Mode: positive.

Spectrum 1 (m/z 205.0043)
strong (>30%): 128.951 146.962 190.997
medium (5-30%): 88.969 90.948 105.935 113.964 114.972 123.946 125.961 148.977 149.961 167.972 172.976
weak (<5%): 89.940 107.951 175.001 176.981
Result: Likely inorganic or metal-containing ion. It comes off at 0.8 min.

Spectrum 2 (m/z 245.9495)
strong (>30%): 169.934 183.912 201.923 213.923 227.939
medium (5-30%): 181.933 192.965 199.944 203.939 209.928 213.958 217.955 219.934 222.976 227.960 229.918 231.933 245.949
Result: Likely inorganic or metal-containing ion. It comes off at 0.9 min.

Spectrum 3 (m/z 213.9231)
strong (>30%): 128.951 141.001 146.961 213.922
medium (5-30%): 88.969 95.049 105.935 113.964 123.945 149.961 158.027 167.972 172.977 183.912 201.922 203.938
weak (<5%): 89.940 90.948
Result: Likely inorganic or metal-containing ion. It comes off at 0.9 min.

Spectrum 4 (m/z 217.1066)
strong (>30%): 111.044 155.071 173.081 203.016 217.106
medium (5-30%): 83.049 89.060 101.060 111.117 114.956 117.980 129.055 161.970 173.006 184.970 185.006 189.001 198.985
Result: Best ion formula, uncertain: C10H17O5+. It comes off at 0.8 min.
Peak formulas, by exact mass: m/z 83.049 C5H7O+; m/z 89.060 C4H9O2+; m/z 101.060 C5H9O2+; m/z 111.044 C6H7O2+; m/z 111.117 C8H15+; m/z 129.055 C6H9O3+ loss of C4H8O2; m/z 155.071 C8H11O3+ loss of C2H6O2; m/z 173.081 C8H13O4+ loss of C2H4O; m/z 217.106 C10H17O5+ precursor
Structure candidates, most likely first: Lactone G (AA-DEG), O=C1CCCCC(=O)OCCOCCO1 as [M+H]+, p=0.20; bis(2-hydroxyethyl) hexanedioate, O=C(CCCCC(=O)OCCO)OCCO as [M+H-H2O]+, p=0.13; not listed, p=0.67

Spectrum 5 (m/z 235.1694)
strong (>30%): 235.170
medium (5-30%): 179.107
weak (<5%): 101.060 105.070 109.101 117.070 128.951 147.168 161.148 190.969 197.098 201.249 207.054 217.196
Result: Best ion formula, uncertain: C15H23O2+. It comes off at 0.9 min.
Peak formulas, by exact mass: m/z 101.060 C5H9O2+; m/z 105.070 C8H9+; m/z 109.101 C8H13+; m/z 117.070 C9H9+; m/z 179.107 C11H15O2+ loss of C4H8; m/z 235.170 C15H23O2+ precursor

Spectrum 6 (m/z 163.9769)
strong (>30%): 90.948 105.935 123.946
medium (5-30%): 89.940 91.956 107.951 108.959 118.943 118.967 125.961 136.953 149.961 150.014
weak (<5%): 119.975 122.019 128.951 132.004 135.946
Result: Likely inorganic or metal-containing ion. It comes off at 0.9 min.

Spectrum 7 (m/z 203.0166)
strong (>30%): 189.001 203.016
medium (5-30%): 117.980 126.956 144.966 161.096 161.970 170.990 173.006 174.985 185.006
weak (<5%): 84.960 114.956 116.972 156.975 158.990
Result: Probably not a sample metabolite as such: calcium adduct ion, CaC5H11N2O2S+. It comes off at 0.8 min.

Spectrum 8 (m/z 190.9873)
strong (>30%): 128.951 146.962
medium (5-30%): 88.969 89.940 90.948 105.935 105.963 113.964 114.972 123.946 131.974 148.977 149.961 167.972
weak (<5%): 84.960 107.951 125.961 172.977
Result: Likely inorganic or metal-containing ion. It comes off at 0.8 min.

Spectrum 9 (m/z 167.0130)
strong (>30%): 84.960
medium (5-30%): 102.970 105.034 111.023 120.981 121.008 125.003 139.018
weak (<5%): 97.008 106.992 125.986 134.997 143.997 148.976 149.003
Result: Likely inorganic or metal-containing ion. It comes off at 0.8 min.

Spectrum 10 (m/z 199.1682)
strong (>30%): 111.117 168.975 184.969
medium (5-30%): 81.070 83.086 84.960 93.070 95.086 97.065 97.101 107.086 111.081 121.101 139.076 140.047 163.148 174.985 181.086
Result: Best ion formula, uncertain: C12H23O2+. It comes off at 0.9 min.

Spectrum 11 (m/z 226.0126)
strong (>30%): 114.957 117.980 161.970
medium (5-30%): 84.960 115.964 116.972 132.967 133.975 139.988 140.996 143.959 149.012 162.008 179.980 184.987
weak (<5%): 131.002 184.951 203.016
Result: Likely inorganic or metal-containing ion. It comes off at 0.7 min.

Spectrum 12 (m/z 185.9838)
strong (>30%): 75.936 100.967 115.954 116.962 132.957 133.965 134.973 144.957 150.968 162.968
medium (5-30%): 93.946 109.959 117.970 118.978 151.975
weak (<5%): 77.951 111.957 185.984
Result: Likely inorganic or metal-containing ion. It comes off at 0.7 min.

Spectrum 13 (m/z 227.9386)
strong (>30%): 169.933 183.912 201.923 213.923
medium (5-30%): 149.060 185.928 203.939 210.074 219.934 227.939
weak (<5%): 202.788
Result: Probably not a sample metabolite as such: iron adduct ion, FeC6H5N2O2Cl+. It comes off at 0.9 min.

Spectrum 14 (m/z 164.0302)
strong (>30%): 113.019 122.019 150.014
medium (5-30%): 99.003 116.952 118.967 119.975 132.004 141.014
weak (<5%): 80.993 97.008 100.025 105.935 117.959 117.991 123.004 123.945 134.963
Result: Mass differences fit CH4O to 132.004, C2H2O to 122.019. It comes off at 0.7 min.

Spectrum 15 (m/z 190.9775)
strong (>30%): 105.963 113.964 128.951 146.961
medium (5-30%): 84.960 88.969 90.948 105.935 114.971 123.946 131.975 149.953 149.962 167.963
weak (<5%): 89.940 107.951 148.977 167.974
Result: Likely inorganic or metal-containing ion. It comes off at 0.8 min.

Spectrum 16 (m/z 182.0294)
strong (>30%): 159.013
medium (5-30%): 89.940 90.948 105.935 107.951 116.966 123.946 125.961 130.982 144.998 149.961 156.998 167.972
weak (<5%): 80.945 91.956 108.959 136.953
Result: Likely inorganic or metal-containing ion. A better scan would help confirm this. It comes off at 0.9 min.

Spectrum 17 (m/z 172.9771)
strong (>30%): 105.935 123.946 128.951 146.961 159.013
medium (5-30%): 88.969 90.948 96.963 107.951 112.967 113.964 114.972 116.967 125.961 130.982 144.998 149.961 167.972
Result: Likely inorganic or metal-containing ion. It comes off at 0.7 min.

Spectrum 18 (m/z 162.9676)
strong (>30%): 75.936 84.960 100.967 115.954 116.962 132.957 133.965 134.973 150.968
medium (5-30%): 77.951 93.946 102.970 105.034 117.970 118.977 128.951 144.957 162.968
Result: Likely inorganic or metal-containing ion. It comes off at 0.7 min.

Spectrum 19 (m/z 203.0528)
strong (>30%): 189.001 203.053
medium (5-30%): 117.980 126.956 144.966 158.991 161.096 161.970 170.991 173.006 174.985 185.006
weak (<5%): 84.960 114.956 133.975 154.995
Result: Best ion formula, uncertain: C6H12NaO6+. This spectrum alone may not be enough to confirm it. Much of the strong signal is not assigned to this ion. It comes off at 0.8 min.

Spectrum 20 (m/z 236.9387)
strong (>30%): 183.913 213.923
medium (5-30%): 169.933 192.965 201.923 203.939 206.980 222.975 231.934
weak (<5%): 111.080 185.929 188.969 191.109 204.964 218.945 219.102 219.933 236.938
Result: Likely inorganic or metal-containing ion. It comes off at 0.9 min.

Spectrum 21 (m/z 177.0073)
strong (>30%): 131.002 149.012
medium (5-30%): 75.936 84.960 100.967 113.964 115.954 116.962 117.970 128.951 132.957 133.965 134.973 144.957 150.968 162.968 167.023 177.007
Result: Likely inorganic or metal-containing ion. A better scan would help confirm this. It comes off at 0.7 min.

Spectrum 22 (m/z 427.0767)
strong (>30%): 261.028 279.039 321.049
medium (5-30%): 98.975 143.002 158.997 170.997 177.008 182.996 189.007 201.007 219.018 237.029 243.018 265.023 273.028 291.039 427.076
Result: Mass differences fit C6H10O5 to 265.023. It comes off at 0.7 min.

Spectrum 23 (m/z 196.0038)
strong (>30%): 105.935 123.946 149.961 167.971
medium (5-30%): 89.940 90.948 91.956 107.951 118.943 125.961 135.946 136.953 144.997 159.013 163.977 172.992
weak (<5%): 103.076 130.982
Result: Likely inorganic or metal-containing ion. It comes off at 0.8 min.

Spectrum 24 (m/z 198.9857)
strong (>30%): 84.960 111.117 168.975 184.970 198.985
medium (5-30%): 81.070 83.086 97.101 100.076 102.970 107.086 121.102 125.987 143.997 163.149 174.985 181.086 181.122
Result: Probably not a sample metabolite as such: calcium adduct ion, CaC5H7N2O2S+. It comes off at 0.8 min.

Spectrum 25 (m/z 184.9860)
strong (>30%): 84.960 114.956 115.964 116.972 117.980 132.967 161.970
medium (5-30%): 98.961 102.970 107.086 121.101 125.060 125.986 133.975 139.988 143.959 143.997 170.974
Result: Likely inorganic or metal-containing ion. It comes off at 0.8 min.

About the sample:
Acquired on: Q-Exactive
Method: Q-Exactive LC-MS/MS
Run type: blank
Data set: DOM Scripps Pier - 02162016
